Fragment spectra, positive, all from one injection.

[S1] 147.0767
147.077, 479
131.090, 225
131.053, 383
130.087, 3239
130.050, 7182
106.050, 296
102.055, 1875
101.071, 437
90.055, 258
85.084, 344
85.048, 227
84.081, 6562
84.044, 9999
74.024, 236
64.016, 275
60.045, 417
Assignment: [M+H]+ of C5H10N2O3, probably Glutamine, NC(=O)CCC(N)C(=O)O. Likely class: Carboxylic acids and derivatives. Estimated probability 0.89. RT = 0.5 min.
Candidates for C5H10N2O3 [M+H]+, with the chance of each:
Glutamine, NC(=O)CCC(N)C(=O)O 89%
not listed 11%
Peak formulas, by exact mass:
60.045 = C2H6NO+ (loss of C3H5NO2)
84.044 = C4H6NO+ (loss of CH5NO2)
101.071 = C4H9N2O+ (loss of CH2O2)
102.055 = C4H8NO2+ (loss of CH3NO)
130.050 = C5H8NO3+ (loss of NH3)
147.077 = C5H11N2O3+ (precursor)

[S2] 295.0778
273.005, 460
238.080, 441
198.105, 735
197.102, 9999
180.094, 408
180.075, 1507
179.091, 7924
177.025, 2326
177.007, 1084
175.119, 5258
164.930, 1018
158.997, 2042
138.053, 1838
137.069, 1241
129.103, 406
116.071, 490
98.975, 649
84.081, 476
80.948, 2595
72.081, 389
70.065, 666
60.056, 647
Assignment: Precursor loses H3PO4 to 197.102. Low-mass fragments fit 70.065 C4H8N+. RT = 0.5 min

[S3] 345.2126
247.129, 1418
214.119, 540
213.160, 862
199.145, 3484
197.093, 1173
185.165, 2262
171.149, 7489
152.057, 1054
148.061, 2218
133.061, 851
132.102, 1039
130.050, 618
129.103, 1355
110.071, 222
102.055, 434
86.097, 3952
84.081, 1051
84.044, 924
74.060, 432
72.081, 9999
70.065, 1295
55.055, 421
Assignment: Likely formula C15H28N4O5 ([M+H]+, ion C15H29N4O5+). Estimated probability 0.75. RT = 0.9 min.
Peak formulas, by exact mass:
55.055 = C4H7+
70.065 = C4H8N+
72.081 = C4H10N+
74.060 = C3H8NO+
84.044 = C4H6NO+
84.081 = C5H10N+
86.097 = C5H12N+
102.055 = C4H8NO2+
129.103 = C6H13N2O+
130.050 = C5H8NO3+
132.102 = C6H14NO2+
133.061 = C4H9N2O3+
148.061 = C5H10NO4+ (loss of C10H19N3O)
171.149 = C9H19N2O+ (loss of C6H10N2O4)
185.165 = C10H21N2O+ (loss of C5H8N2O4)
197.093 = C9H13N2O3+ (loss of C6H16N2O2)
199.145 = C10H19N2O2+ (loss of C5H10N2O3)
213.160 = C11H21N2O2+ (loss of C4H8N2O3)
214.119 = C9H16N3O3+ (loss of C6H13NO2)
247.129 = C10H19N2O5+ (loss of C5H10N2)

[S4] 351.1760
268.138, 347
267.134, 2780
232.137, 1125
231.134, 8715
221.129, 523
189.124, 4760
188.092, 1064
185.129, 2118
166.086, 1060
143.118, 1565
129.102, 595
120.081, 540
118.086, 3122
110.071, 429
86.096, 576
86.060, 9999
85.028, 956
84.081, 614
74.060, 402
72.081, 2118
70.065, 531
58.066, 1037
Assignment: Likely formula C14H26N2O8 ([M+H]+, ion C14H27N2O8+). Likely class: Carboxylic acids and derivatives. Estimated probability 0.89. RT = 1.1 min.
Peak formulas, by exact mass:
58.066 = C3H8N+
70.065 = C4H8N+
72.081 = C4H10N+
74.060 = C3H8NO+
84.081 = C5H10N+
85.028 = C4H5O2+
86.060 = C4H8NO+
86.096 = C5H12N+
118.086 = C5H12NO2+
120.081 = C8H10N+
129.102 = C6H13N2O+
143.118 = C7H15N2O+
166.086 = C9H12NO2+ (loss of C5H15NO6)
185.129 = C9H17N2O2+ (loss of C5H10O6)
188.092 = C8H14NO4+ (loss of C6H13NO4)
189.124 = C8H17N2O3+ (loss of C6H10O5)
221.129 = C12H17N2O2+ (loss of C2H10O6)
231.134 = C10H19N2O4+ (loss of C4H8O4)
267.134 = C13H19N2O4+ (loss of CH8O4)

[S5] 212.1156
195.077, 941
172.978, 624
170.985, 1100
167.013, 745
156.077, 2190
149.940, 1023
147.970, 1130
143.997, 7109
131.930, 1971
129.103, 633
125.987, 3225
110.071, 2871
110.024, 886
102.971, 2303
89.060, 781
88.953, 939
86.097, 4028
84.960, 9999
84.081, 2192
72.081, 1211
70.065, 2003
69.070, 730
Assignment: Low-mass fragments fit 156.077 C6H10N3O2+, 129.103 C6H13N2O+, 110.071 C5H8N3+, 89.060 C4H9O2+, 86.097 C5H12N+, 84.081 C5H10N+, 72.081 C4H10N+, 70.065 C4H8N+, 69.070 C5H9+. Commonly read as 110.071 (histidine immonium), 86.097 (leucine or isoleucine immonium), 84.081 (lysine or pipecolate immonium), though other structures fit. RT = 1.2 min

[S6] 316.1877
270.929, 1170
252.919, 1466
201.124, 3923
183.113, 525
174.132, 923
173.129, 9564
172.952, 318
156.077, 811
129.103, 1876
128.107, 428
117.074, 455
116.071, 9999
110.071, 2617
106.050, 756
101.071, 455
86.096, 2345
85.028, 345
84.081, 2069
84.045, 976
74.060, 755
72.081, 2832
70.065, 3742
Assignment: [M+H]+ of C14H25N3O5; a weak lead is Thr-Val-Pro, CC(C)C(NC(=O)C(N)C(C)O)C(=O)N1CCCC1C(=O)O or something close to it. Likely class: Carboxylic acids and derivatives. Estimated probability 0.51. RT = 1.3 min.
Candidates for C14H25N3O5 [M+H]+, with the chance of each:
Thr-Val-Pro, CC(C)C(NC(=O)C(N)C(C)O)C(=O)N1CCCC1C(=O)O 24%
Val-Thr-Pro, CC(C)C(N)C(=O)NC(C(=O)N1CCCC1C(=O)O)C(C)O 9%
not listed 67%
Peak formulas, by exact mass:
70.065 = C4H8N+
72.081 = C4H10N+
74.060 = C3H8NO+
84.045 = C4H6NO+
84.081 = C5H10N+
86.096 = C5H12N+
101.071 = C4H9N2O+
106.050 = C3H8NO3+
110.071 = C5H8N3+
116.071 = C5H10NO2+
128.107 = C7H14NO+ (loss of C7H12N2O4)
129.103 = C6H13N2O+ (loss of C8H13NO4)
156.077 = C6H10N3O2+ (loss of C8H16O3)
173.129 = C8H17N2O2+ (loss of C6H9NO3)
183.113 = C9H15N2O2+ (loss of C5H11NO3)
201.124 = C9H17N2O3+ (loss of C5H9NO2)

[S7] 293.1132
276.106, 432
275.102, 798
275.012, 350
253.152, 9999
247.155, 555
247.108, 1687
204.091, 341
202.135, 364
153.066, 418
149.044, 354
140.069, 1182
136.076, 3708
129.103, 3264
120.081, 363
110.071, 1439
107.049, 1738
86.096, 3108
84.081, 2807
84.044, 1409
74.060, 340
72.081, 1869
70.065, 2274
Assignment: Best ion formula, uncertain: C14H17N2O5+. Likely class: Carboxylic acids and derivatives. Estimated probability 0.57. RT = 1.5 min.
Peak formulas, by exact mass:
70.065 = C4H8N+
72.081 = C4H10N+
84.044 = C4H6NO+
84.081 = C5H10N+
86.096 = C5H12N+
107.049 = C7H7O+ (loss of C7H10N2O4)
129.103 = C6H13N2O+ (loss of C8H4O4)
136.076 = C8H10NO+ (loss of C6H7NO4)
153.066 = C7H9N2O2+ (loss of C7H8O3)
247.108 = C13H15N2O3+ (loss of CH2O2)
275.102 = C14H15N2O4+ (loss of H2O)

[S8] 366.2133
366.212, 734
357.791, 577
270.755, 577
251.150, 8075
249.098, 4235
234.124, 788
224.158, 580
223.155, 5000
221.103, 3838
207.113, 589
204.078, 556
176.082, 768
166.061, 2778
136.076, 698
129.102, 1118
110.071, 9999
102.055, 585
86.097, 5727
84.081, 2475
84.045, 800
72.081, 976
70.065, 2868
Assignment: [M+H]+ of C17H27N5O4; a weak lead is CC(C)CC(N)C(=O)NC(Cc1cnc[nH]1)C(=O)N1CCCC1C(=O)O or something close to it. Estimated probability 0.51. RT = 1.5 min.
Candidates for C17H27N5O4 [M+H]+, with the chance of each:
CC(C)CC(N)C(=O)NC(Cc1cnc[nH]1)C(=O)N1CCCC1C(=O)O 4%
CC(C)CC(NC(=O)C(N)Cc1cnc[nH]1)C(=O)N1CCCC1C(=O)O 4%
CCC(C)C(NC(=O)C(N)Cc1cnc[nH]1)C(=O)N1CCCC1C(=O)O 4%
not listed 88%
Peak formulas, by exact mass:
70.065 = C4H8N+
72.081 = C4H10N+
84.045 = C4H6NO+
84.081 = C5H10N+
86.097 = C5H12N+
102.055 = C4H8NO2+
110.071 = C5H8N3+
129.102 = C6H13N2O+
136.076 = C8H10NO+
166.061 = C7H8N3O2+
176.082 = C9H10N3O+ (loss of C8H18N2O3)
204.078 = C10H10N3O2+ (loss of C7H18N2O2)
207.113 = C11H15N2O2+ (loss of C6H13N3O2)
221.103 = C10H13N4O2+ (loss of C7H15NO2)
223.155 = C11H19N4O+ (loss of C6H9NO3)
234.124 = C12H16N3O2+ (loss of C5H12N2O2)
249.098 = C11H13N4O3+ (loss of C6H15NO)
251.150 = C12H19N4O2+ (loss of C5H9NO2)
366.212 = C17H28N5O4+ (precursor)

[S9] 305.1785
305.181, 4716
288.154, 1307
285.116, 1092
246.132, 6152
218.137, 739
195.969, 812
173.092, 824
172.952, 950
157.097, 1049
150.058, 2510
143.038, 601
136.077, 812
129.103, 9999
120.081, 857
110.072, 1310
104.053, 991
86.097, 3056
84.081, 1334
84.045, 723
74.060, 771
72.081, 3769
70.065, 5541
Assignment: Low-mass fragments fit 120.081 C8H10N+, 110.072 C5H8N3+, 86.097 C5H12N+, 84.081 C5H10N+, 84.045 C4H6NO+, 74.060 C3H8NO+, 72.081 C4H10N+, 70.065 C4H8N+. Commonly read as 86.097 (leucine or isoleucine immonium), 70.065 (proline immonium), though other structures fit. RT = 2.1 min

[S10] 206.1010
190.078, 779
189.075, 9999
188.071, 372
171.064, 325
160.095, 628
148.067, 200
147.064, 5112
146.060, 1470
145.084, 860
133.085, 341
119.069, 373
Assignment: Ion formula C11H13N2O2+; adduct and structure open. What was isolated is the M+1 isotope of that ion. RT = 2.2 min

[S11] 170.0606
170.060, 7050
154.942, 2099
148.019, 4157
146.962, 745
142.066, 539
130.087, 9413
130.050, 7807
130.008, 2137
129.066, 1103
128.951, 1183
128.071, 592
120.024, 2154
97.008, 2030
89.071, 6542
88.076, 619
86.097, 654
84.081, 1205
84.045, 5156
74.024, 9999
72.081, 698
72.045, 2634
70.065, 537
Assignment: Best ion formula, uncertain: C11H8NO+. May be an in-source fragment. Much of the strong signal is not assigned to this ion. RT = 2.3 min

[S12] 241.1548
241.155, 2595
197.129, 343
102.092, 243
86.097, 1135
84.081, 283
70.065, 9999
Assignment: Likely formula C12H20N2O3 ([M+H]+, ion C12H21N2O3+). Likely class: Carboxylic acids and derivatives. Estimated probability 0.72. RT = 2.8 min.
Candidates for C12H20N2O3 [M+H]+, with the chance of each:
O=C(NC1(C(=O)O)CCCCC1)C1CCCN1 41%
not listed 59%
Peak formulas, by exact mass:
70.065 = C4H8N+ (loss of C8H13NO3)
86.097 = C5H12N+ (loss of C7H9NO3)
241.155 = C12H21N2O3+ (precursor)

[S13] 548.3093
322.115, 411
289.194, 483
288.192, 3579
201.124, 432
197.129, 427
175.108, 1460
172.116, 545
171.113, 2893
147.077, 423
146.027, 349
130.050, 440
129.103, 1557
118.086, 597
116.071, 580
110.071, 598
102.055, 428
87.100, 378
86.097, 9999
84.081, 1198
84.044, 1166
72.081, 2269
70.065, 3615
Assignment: Low-mass fragments fit 171.113 C8H15N2O2+, 129.103 C6H13N2O+, 118.086 C5H12NO2+, 116.071 C5H10NO2+, 110.071 C5H8N3+, 86.097 C5H12N+, 84.081 C5H10N+, 84.044 C4H6NO+, 72.081 C4H10N+, 70.065 C4H8N+. Commonly read as 86.097 (leucine or isoleucine immonium), 70.065 (proline immonium), though other structures fit. Candidate ion formulas, none certain: C27H42N5O7+ (score 0.14, explains 94%). RT = 3.0 min

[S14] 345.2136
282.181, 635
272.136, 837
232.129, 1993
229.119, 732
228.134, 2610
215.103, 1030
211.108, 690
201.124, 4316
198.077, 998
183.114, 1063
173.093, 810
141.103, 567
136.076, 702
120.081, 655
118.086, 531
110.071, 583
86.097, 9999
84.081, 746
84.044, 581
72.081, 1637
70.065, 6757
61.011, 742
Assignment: [M+H]+ of C15H28N4O5; a weak lead is Ile-Asn-Val, CCC(C)C(N)C(=O)NC(CC(N)=O)C(=O)NC(C(=O)O)C(C)C or something close to it. Estimated probability 0.52. RT = 3.0 min.
Candidates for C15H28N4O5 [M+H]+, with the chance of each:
Ile-Asn-Val, CCC(C)C(N)C(=O)NC(CC(N)=O)C(=O)NC(C(=O)O)C(C)C 38%
Leu-Asn-Val, CC(C)CC(N)C(=O)NC(CC(N)=O)C(=O)NC(C(=O)O)C(C)C 7%
not listed 55%
Peak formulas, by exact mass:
70.065 = C4H8N+
72.081 = C4H10N+
84.044 = C4H6NO+
84.081 = C5H10N+
86.097 = C5H12N+
110.071 = C5H8N3+
118.086 = C5H12NO2+
120.081 = C8H10N+
136.076 = C8H10NO+
141.103 = C7H13N2O+
173.093 = C7H13N2O3+ (loss of C8H16N2O2)
183.114 = C9H15N2O2+ (loss of C6H14N2O3)
198.077 = C9H12NO4+ (loss of C6H17N3O)
201.124 = C9H17N2O3+ (loss of C6H12N2O2)
211.108 = C10H15N2O3+ (loss of C5H14N2O2)
215.103 = C9H15N2O4+ (loss of C6H14N2O)
228.134 = C10H18N3O3+ (loss of C5H11NO2)
229.119 = C10H17N2O4+ (loss of C5H12N2O)
232.129 = C9H18N3O4+ (loss of C6H11NO)
282.181 = C14H24N3O3+ (loss of CH5NO2)

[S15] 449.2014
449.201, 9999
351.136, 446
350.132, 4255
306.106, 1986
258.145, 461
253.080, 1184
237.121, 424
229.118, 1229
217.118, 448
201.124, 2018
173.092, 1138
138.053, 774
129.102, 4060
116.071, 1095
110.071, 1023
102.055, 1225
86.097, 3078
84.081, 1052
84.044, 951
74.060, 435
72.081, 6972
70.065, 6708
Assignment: Low-mass fragments fit 173.092 C7H13N2O3+, 129.102 C6H13N2O+, 116.071 C5H10NO2+, 110.071 C5H8N3+, 102.055 C4H8NO2+, 86.097 C5H12N+, 84.081 C5H10N+, 84.044 C4H6NO+, 74.060 C3H8NO+, 72.081 C4H10N+, 70.065 C4H8N+. Commonly read as 86.097 (leucine or isoleucine immonium), 84.081 (lysine or pipecolate immonium), 70.065 (proline immonium), though other structures fit. RT = 3.0 min

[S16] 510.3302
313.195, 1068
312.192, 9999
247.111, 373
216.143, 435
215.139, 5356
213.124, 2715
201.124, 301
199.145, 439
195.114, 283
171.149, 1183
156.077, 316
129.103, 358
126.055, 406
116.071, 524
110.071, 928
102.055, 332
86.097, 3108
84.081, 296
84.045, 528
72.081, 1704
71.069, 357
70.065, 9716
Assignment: Low-mass fragments fit 171.149 C9H19N2O+, 116.071 C5H10NO2+, 110.071 C5H8N3+, 86.097 C5H12N+, 84.045 C4H6NO+, 72.081 C4H10N+, 70.065 C4H8N+. Commonly read as 86.097 (leucine or isoleucine immonium), 70.065 (proline immonium), though other structures fit. RT = 3.5 min

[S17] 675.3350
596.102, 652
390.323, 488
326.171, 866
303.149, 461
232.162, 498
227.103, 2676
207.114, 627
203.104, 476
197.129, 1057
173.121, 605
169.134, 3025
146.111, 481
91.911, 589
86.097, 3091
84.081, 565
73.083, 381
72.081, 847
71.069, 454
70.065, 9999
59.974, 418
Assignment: Best ion formula, uncertain: C32H47N6O10+. Estimated probability 0.57. RT = 3.6 min.
Candidates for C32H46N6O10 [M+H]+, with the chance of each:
CC(NC(=O)C1CCCN1C(=O)C(CCC(=O)O)NC(=O)C(N)C(C)C)C(=O)N1CCCC1C(=O)NC(Cc1ccc(O)cc1)C(=O)O 11%
not listed 89%
Peak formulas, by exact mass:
70.065 = C4H8N+
72.081 = C4H10N+
84.081 = C5H10N+
86.097 = C5H12N+
169.134 = C9H17N2O+
197.129 = C10H17N2O2+
207.114 = C11H15N2O2+
227.103 = C10H15N2O4+
326.171 = C15H24N3O5+

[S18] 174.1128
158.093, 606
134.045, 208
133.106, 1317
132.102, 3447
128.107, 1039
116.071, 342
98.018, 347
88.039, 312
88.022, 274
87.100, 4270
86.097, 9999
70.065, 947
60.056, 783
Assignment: Precursor loses C2H2O to 132.102, CH2O2 to 128.107. Low-mass fragments fit 158.093 C6H12N3O2+, 132.102 C6H14NO2+, 128.107 C7H14NO+, 86.097 C5H12N+, 70.065 C4H8N+. Commonly read as 86.097 (leucine or isoleucine immonium), though other structures fit. RT = 3.6 min

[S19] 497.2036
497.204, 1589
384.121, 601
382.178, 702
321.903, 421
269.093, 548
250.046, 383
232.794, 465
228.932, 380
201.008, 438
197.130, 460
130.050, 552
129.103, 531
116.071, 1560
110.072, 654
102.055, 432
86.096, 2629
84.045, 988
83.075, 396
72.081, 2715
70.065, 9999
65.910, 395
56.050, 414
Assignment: Likely formula C20H34N4O7S ([M+Na]+, ion C20H34N4NaO7S+). Estimated probability 0.82. RT = 3.8 min.
Peak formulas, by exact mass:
56.050 = C3H6N+
70.065 = C4H8N+
72.081 = C4H10N+
84.045 = C4H6NO+
86.096 = C5H12N+
102.055 = C4H8NO2+
110.072 = C5H8N3+
116.071 = C5H10NO2+
129.103 = C6H13N2O+
130.050 = C5H8NO3+
201.008 = C5H5N4O3S+
382.178 = C16H29N3NaO4S+ (loss of C4H5NO3)
384.121 = C14H23N3NaO6S+ (loss of C6H11NO)
497.204 = C20H34N4NaO7S+ (precursor)

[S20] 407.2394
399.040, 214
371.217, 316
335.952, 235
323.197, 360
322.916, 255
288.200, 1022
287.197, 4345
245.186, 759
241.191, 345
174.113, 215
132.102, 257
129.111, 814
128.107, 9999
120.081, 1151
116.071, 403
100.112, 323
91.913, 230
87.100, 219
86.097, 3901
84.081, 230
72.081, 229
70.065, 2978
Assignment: Low-mass fragments fit 128.107 C7H14NO+, 120.081 C8H10N+, 86.097 C5H12N+, 70.065 C4H8N+. Commonly read as 86.097 (leucine or isoleucine immonium), 70.065 (proline immonium), though other structures fit. Candidate ion formulas, none certain: C18H35N2O8+ (score 0.41, explains 77%). RT = 4.4 min

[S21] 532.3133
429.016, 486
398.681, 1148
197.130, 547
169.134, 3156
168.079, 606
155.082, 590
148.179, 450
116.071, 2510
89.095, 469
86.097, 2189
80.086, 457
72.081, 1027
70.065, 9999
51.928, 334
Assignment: Best ion formula, uncertain: C27H42N5O6+. Another ion of the same compound would help confirm this. Estimated probability 0.61. RT = 4.6 min.
Peak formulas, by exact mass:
70.065 = C4H8N+
72.081 = C4H10N+
86.097 = C5H12N+
116.071 = C5H10NO2+
155.082 = C7H11N2O2+
169.134 = C9H17N2O+

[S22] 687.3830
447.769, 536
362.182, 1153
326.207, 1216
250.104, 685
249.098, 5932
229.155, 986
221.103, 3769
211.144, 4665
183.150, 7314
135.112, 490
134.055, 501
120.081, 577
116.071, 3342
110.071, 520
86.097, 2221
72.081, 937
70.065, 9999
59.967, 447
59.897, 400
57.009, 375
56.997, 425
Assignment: Likely formula C33H50N8O8 ([M+H]+, ion C33H51N8O8+). Likely class: Polypeptides. Estimated probability 0.90. RT = 4.6 min.
Peak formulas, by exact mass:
56.997 = C2HO2+
70.065 = C4H8N+
72.081 = C4H10N+
86.097 = C5H12N+
110.071 = C5H8N3+
116.071 = C5H10NO2+
120.081 = C8H10N+
134.055 = C3H8N3O3+
183.150 = C10H19N2O+
211.144 = C11H19N2O2+
229.155 = C11H21N2O3+
249.098 = C11H13N4O3+
326.207 = C16H28N3O4+

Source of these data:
Source: Staphylococcus aureus
Instrument: Q Exactive
Preparation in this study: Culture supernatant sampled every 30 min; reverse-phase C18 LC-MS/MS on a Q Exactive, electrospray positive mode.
Study design: Exometabolomics of Staphylococcus aureus USA300 grown in two media, RPMI with 10% LB and cation-adjusted Mueller-Hinton broth.
Time: 30 min
Strain: USA300
Material: culture supernatant
Medium: RPMI + 10% LB
Method: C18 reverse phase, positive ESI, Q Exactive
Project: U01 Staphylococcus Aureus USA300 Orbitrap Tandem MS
